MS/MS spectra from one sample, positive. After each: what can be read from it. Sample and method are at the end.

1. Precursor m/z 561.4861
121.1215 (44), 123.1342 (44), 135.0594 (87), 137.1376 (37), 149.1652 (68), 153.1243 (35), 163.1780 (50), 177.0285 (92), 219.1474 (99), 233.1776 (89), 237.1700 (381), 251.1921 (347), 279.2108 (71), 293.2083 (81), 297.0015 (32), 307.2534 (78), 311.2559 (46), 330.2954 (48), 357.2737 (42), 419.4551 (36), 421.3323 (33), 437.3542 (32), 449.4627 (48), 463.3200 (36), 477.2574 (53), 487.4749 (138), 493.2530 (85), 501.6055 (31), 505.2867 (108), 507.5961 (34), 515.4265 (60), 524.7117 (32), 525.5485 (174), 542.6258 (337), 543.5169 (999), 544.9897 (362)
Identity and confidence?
The ion is C36H65O4+. A better scan would help confirm this. Much of the strong signal is not assigned to this ion. Retention time: 880 s.

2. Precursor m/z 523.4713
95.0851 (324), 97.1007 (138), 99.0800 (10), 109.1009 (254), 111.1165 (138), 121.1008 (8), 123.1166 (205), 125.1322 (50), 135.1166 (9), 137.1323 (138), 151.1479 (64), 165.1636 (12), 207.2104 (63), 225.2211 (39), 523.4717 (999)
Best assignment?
Tentative composition C33H63O4+. Retention time: 878 s.
Fragment ions: 95.0851 = C7H11+; 97.1007 = C7H13+; 109.1009 = C8H13+; 111.1165 = C8H15+; 123.1166 = C9H15+; 125.1322 = C9H17+; 137.1323 = C10H17+; 151.1479 = C11H19+; 207.2104 = C15H27+; 225.2211 = C15H29O+; 523.4717 = C33H63O4+ (precursor)

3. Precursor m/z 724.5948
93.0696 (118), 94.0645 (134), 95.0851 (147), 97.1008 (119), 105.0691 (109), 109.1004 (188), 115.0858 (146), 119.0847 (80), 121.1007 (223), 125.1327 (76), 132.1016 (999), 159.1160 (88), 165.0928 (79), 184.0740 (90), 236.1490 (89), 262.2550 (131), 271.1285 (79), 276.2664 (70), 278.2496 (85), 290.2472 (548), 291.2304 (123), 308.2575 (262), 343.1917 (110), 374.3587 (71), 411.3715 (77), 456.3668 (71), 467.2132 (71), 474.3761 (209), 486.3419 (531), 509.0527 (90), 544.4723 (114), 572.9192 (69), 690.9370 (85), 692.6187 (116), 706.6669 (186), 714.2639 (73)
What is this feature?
Fragments with one fitting formula: 159.1160 C12H15+, 132.1016 C6H14NO2+, 125.1327 C9H17+, 121.1007 C9H13+, 119.0847 C9H11+, 115.0858 C5H11N2O+, 109.1004 C8H13+, 105.0691 C8H9+, 97.1008 C7H13+, 95.0851 C7H11+, 94.0645 C6H8N+, 93.0696 C7H9+. Retention time: 884 s.

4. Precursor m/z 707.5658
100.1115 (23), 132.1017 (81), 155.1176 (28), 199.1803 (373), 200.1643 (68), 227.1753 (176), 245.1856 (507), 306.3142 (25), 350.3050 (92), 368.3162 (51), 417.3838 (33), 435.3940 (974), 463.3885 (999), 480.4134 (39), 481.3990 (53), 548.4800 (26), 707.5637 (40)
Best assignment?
Fragments with one fitting formula: 132.1017 C6H14NO2+. Tentative formulas, best first: C38H80N2O7P+ 0.11. Retention time: 888 s.

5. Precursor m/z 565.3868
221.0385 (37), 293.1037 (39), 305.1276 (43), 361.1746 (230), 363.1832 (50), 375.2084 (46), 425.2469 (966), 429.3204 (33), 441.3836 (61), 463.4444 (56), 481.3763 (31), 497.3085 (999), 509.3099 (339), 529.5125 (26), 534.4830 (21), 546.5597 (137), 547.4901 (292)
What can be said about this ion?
Tentative composition C36H53O5+. A better scan would help confirm this. Much of the strong signal is not assigned to this ion. Retention time: 886 s.

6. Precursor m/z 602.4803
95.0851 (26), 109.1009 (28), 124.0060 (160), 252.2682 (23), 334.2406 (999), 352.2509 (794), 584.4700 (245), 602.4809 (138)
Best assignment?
Tentative composition C34H68NO5S+. A better scan would help confirm this. Estimated probability 0.69. Retention time: 878 s.
Fragment ions: 124.0060 = C2H6NO3S+; 334.2406 = C17H36NO3S+; 352.2509 = C17H38NO4S+; 584.4700 = C34H66NO4S+ (H2O lost); 602.4809 = C34H68NO5S+ (precursor)

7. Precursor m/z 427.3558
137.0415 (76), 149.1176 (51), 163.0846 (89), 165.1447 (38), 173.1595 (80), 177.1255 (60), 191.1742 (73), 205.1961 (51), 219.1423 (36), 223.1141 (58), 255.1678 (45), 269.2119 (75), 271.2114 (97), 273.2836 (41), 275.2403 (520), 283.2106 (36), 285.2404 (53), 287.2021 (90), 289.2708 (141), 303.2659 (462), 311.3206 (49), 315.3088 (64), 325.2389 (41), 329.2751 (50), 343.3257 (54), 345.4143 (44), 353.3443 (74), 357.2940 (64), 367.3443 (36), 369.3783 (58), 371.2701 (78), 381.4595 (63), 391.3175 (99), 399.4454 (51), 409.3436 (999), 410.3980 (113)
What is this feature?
Tentative composition C29H47O2+. Retention time: 880 s.

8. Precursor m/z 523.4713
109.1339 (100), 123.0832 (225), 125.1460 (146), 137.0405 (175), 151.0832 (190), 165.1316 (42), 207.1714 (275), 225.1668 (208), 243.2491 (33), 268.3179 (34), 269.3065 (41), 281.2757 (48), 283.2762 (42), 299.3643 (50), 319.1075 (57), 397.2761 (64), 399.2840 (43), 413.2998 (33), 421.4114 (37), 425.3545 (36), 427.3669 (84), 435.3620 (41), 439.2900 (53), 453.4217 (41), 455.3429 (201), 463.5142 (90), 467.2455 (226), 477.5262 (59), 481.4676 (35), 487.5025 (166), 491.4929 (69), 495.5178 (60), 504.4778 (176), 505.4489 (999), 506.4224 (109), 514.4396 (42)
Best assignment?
The ion is C33H63O4+. A better scan would help confirm this. Retention time: 878 s.

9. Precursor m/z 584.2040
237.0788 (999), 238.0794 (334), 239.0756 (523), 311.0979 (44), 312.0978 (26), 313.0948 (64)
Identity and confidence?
Tentative formulas, best first: C29H34N3O8S+ 0.16. Retention time: 887 s.

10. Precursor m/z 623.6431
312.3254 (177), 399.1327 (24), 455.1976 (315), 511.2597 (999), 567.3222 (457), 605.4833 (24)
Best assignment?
Tentative composition C40H83N2O2+. A better scan would help confirm this. Much of the strong signal is not assigned to this ion. Retention time: 879 s.

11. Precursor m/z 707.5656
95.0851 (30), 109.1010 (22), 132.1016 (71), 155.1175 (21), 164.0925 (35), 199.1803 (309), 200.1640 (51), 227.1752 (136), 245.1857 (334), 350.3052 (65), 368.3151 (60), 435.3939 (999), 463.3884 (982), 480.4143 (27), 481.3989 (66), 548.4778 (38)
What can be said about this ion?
Fragments with one fitting formula: 132.1016 C6H14NO2+. Tentative formulas, best first: C40H75N4O6+ 0.11. Retention time: 878 s.

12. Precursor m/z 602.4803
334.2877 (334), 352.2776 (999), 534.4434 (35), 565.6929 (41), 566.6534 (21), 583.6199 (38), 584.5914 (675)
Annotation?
Tentative composition C34H68NO5S+. A better scan would help confirm this. Retention time: 878 s.

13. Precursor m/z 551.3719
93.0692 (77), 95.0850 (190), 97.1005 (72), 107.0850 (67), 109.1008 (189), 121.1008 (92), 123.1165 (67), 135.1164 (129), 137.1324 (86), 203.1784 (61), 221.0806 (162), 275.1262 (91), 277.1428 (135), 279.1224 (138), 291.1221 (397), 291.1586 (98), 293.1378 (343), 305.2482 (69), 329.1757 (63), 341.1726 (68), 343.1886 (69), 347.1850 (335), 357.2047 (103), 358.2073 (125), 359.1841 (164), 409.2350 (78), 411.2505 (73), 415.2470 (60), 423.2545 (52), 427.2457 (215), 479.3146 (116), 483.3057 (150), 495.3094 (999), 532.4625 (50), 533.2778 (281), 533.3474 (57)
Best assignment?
Losses from the precursor: C4H8 to 495.3094. Tentative formulas, best first: C35H51O5+ 0.66. If C35H51O5+: peaks explained: 495.3094 C31H43O5+, 479.3146 C31H43O4+, 427.2457 C26H35O5+, 415.2470 C25H35O5+, 411.2505 C26H35O4+, 409.2350 C26H33O4+, 359.1841 C21H27O5+, 357.2047 C22H29O4+, 347.1850 C20H27O5+, 343.1886 C21H27O4+, 341.1726 C21H25O4+, 293.1378 C16H21O5+, 291.1586 C17H23O4+, 291.1221 C16H19O5+, 279.1224 C15H19O5+, 277.1428 C16H21O4+, 275.1262 C16H19O4+, 221.0806 C12H13O4+, 203.1784 C15H23+, 137.1324 C10H17+, 135.1164 C10H15+, 123.1165 C9H15+, 121.1008 C9H13+, 109.1008 C8H13+, 107.0850 C8H11+, 97.1005 C7H13+, 95.0850 C7H11+, 93.0692 C7H9+. Retention time: 884 s.

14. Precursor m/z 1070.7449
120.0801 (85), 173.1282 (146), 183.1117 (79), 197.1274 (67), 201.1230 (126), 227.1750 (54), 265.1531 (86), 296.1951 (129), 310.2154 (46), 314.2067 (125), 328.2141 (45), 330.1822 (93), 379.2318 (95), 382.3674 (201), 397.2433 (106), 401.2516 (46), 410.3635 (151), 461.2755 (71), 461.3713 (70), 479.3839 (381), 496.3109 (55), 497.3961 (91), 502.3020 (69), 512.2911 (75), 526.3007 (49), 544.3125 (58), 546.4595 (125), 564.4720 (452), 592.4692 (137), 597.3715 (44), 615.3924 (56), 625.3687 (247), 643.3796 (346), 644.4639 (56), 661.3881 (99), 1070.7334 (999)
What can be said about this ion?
Fragments with one fitting formula: 173.1282 C8H17N2O2+, 120.0801 C8H10N+. Often a marker: 120.0801 (phenylalanine immonium); isomers are possible. Retention time: 880 s.

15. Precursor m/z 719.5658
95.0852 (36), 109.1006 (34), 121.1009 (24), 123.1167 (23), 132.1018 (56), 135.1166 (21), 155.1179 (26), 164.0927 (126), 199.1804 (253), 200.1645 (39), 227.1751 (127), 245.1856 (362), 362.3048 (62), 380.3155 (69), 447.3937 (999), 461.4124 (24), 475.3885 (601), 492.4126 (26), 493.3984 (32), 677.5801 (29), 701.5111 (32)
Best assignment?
Fragments with one fitting formula: 164.0927 C7H10N5+, 132.1018 C6H14NO2+. Tentative formulas, best first: C39H80N2O7P+ 0.15. Retention time: 883 s.

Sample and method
Source given for the study: soil microbial community
Mass spectrometer: LTQ Orbitrap Velos Pro
Preparation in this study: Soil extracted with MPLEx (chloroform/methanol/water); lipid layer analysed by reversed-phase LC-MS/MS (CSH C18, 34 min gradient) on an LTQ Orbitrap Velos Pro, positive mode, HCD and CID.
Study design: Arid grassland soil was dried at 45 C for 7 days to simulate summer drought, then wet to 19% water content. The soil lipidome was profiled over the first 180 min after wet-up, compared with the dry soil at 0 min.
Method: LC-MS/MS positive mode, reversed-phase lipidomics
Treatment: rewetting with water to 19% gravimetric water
Material: arid grassland soil
Time: 180 min after wet-up
Data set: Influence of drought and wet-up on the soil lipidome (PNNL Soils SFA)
